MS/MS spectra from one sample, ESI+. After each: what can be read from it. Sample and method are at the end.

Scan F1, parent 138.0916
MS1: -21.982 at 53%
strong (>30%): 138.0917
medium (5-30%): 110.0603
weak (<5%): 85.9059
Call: C8H12NO+; most likely C8H11NO as [M+H]+. No structure assigned. This scan alone may not settle the call. Elutes at 0.3 min. CE 30.
Possible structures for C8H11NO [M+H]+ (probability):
- o-phenetidine, CCOc1ccccc1N (0.28)
- p-phenetidine, CCOc1ccc(N)cc1 (0.06)
- 3-ethoxyaniline, CCOc1cccc(N)c1 (0.06)
- none of these (0.60)
Annotated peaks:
- 110.0603 = C6H8NO+ (C2H4 lost)
- 138.0917 = C8H12NO+ precursor

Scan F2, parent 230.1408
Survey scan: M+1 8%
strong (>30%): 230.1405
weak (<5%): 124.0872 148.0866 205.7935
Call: Ion formula C12H16N5+; adduct and structure open. This scan alone may not settle the call. Elutes at 0.6 min. CE 30.
Annotated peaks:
- 124.0872 = C6H10N3+
- 148.0866 = C8H10N3+ (C4H6N2 lost)
- 230.1405 = C12H16N5+ precursor

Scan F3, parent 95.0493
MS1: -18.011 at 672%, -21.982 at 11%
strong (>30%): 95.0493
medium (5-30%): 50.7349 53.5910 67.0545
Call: Ion formula C6H7O+; adduct and structure open. This scan alone may not settle the call. Elutes at 0.8 min. CE 30.

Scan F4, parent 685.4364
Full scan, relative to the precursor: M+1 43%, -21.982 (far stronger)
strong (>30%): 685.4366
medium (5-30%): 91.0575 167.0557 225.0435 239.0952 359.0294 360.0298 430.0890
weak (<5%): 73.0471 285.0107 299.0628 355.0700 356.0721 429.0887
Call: Reads as siloxane background ion. Elutes at 1.0 min. CE 30.

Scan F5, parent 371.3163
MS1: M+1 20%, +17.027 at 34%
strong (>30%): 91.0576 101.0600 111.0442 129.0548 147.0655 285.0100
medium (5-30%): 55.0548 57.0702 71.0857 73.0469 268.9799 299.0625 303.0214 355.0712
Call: [M+H]+ of C22H42O4; best candidate, uncertain: Di(2-ethylhexyl) adipate, CCCCC(CC)COC(=O)CCCCC(=O)OCC(CC)CCCC. Likely class: Fatty Acyls. Elutes at 1.0 min. CE 30.
Possible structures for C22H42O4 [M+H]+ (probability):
- Di(2-ethylhexyl) adipate, CCCCC(CC)COC(=O)CCCCC(=O)OCC(CC)CCCC (0.63)
- Dioctyl adipate, CCCCCCCCOC(=O)CCCCC(=O)OCCCCCCCC (0.07)
- none of these (0.30)
Annotated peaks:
- 55.0548 = C4H7+
- 57.0702 = C4H9+
- 71.0857 = C5H11+
- 101.0600 = C5H9O2+
- 111.0442 = C6H7O2+
- 129.0548 = C6H9O3+
- 147.0655 = C6H11O4+

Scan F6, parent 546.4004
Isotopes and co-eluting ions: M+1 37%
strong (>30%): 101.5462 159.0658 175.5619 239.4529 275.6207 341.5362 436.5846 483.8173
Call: Ion formula C29H56NO8+; adduct and structure open. This scan alone may not settle the call. Some main peaks are unassigned, so the spectrum may be mixed. Elutes at 1.0 min. CE 30.

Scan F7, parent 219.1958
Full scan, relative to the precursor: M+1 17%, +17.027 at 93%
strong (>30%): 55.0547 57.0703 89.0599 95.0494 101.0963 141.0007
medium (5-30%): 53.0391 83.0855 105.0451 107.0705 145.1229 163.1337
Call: [M+H]+ of C12H26O3; best candidate, uncertain: 1-[2-(2-butoxyethoxy)ethoxy]butane, CCCCOCCOCCOCCCC. Likely class: Organooxygen compounds. Elutes at 1.0 min. CE 30.
Possible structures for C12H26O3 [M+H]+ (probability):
- 1-[2-(2-butoxyethoxy)ethoxy]butane, CCCCOCCOCCOCCCC (0.66)
- none of these (0.34)
Annotated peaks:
- 53.0391 = C4H5+
- 55.0547 = C4H7+
- 57.0703 = C4H9+
- 83.0855 = C6H11+
- 101.0963 = C6H13O+
- 107.0705 = C4H11O3+
- 145.1229 = C8H17O2+ (C4H10O lost)
- 163.1337 = C8H19O3+ (C4H8 lost)

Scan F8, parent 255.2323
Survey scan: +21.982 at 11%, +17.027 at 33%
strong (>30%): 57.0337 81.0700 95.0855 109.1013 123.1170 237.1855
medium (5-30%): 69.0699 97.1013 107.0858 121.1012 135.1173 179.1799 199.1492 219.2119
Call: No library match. No confident formula. Neutral losses: 2 H2O to 219.2119. Fragments with one fitting formula: 123.1170 C9H15+, 109.1013 C8H13+, 97.1013 C7H13+, 95.0855 C7H11+, 81.0700 C6H9+, 69.0699 C5H9+, 57.0337 C3H5O+. Elutes at 1.0 min. CE 30.

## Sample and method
Species: Homo sapiens
Instrument: Thermo Q Exactive Plus Orbitrap
Study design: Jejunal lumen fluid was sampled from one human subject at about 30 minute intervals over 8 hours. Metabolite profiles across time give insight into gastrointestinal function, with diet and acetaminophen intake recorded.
Sample: material: jejunum lumen supernatant; time: time point 2; method: HILIC, positive mode; factor: Time point 2
Data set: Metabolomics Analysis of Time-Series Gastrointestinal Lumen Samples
